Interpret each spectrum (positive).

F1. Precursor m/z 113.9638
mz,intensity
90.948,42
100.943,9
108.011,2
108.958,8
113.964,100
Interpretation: Reads as iron adduct ion (FeC2H4NO+). Estimated probability 0.96. tR 14.8 min.

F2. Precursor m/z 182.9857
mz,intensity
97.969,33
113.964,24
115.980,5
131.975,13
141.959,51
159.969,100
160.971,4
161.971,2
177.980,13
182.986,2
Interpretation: Likely inorganic or metal-containing ion. Estimated probability 0.80. tR 14.8 min.

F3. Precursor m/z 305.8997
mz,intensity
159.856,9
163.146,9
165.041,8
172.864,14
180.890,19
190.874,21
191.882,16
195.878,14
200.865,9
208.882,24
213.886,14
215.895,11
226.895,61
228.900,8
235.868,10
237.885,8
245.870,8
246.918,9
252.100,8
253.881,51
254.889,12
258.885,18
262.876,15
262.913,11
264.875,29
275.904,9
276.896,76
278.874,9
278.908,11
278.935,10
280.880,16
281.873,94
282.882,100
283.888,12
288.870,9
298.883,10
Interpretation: Likely inorganic or metal-containing ion. This scan alone may not settle the call. Estimated probability 0.76. tR 14.8 min.

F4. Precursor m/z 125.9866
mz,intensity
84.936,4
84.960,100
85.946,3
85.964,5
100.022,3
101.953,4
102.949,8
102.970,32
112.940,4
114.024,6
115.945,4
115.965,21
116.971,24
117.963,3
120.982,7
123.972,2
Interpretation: Likely inorganic or metal-containing ion. Estimated probability 0.80. tR 14.9 min.

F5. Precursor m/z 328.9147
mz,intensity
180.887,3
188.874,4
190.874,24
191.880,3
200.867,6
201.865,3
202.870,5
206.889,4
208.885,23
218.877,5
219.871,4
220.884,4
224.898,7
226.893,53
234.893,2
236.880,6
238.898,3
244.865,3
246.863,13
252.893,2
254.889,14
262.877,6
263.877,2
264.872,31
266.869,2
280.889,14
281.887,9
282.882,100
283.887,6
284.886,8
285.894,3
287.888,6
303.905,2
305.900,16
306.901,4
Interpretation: Likely inorganic or metal-containing ion. Estimated probability 0.80. tR 14.9 min.

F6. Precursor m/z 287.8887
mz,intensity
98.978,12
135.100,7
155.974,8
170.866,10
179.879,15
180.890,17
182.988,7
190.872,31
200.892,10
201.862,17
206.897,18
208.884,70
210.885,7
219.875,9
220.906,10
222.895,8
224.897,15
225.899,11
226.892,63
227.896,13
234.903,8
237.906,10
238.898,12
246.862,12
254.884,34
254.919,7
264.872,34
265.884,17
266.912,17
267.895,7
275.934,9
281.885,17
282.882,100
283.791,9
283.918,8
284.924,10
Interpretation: Likely inorganic or metal-containing ion. This scan alone may not settle the call. Estimated probability 0.78. tR 14.9 min.

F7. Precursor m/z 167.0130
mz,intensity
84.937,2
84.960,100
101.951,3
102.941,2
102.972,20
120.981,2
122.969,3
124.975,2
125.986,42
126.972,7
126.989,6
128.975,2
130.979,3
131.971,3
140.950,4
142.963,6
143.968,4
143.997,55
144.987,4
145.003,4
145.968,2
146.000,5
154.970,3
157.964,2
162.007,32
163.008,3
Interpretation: Likely inorganic or metal-containing ion. Estimated probability 0.80. tR 14.9 min.

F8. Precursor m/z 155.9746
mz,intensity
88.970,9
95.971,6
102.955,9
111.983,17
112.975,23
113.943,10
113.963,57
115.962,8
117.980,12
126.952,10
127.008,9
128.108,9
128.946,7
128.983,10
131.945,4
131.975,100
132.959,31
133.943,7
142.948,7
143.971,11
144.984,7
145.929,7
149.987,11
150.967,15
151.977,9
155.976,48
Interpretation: Reads as iron adduct ion (FeC4H6NO2+). This scan alone may not settle the call. Estimated probability 0.95. tR 14.9 min.

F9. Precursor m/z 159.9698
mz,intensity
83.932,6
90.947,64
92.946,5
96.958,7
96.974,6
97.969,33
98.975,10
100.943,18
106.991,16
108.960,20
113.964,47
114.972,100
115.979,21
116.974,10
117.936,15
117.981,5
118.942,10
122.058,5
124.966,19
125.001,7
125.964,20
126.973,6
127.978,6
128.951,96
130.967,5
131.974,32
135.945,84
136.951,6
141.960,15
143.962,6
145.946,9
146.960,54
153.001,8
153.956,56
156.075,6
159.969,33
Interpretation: Likely inorganic or metal-containing ion. Estimated probability 0.80. tR 15.0 min.

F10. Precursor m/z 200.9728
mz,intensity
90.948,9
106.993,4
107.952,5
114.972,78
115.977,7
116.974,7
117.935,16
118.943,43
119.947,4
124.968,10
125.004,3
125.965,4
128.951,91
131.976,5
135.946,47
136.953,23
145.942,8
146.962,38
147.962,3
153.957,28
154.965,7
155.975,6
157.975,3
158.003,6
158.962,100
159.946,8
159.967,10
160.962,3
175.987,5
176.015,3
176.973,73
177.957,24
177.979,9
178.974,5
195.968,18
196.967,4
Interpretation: Likely inorganic or metal-containing ion. Estimated probability 0.80. tR 15.0 min.

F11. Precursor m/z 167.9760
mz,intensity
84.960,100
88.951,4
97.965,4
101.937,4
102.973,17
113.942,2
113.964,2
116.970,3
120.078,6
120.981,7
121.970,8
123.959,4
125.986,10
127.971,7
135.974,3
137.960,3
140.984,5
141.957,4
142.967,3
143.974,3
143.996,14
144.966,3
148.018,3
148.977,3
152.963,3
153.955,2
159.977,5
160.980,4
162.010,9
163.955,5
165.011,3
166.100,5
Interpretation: Likely inorganic or metal-containing ion. Estimated probability 0.80. tR 15.0 min.

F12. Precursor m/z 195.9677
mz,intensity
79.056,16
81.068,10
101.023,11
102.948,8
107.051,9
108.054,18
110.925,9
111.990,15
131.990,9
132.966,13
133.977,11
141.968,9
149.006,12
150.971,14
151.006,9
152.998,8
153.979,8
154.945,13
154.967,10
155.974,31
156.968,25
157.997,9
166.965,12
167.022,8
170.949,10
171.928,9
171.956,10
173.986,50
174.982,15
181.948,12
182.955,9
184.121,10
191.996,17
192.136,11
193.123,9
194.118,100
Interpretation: Likely inorganic or metal-containing ion. This scan alone may not settle the call. Estimated probability 0.76. tR 15.0 min.

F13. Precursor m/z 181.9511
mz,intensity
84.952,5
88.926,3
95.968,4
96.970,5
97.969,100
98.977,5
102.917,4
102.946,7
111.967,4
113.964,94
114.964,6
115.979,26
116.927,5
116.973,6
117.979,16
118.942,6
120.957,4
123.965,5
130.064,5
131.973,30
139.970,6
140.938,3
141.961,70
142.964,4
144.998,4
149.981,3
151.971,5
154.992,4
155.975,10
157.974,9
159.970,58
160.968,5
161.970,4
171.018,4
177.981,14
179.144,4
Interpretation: Likely inorganic or metal-containing ion. Estimated probability 0.80. tR 15.0 min.

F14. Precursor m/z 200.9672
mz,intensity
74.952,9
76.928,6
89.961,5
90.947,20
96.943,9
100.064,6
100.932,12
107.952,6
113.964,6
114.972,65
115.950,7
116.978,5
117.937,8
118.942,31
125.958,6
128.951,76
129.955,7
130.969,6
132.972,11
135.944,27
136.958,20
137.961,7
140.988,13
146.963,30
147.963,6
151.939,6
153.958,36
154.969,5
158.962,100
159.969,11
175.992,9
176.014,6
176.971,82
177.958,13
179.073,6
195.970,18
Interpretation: Likely inorganic or metal-containing ion. This scan alone may not settle the call. Estimated probability 0.78. tR 15.0 min.

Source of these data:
Mass spectrometer: maXis
Sample metadata: run type: blank; method: reverse phase C18, ESI positive, maXis Impact HD
Title: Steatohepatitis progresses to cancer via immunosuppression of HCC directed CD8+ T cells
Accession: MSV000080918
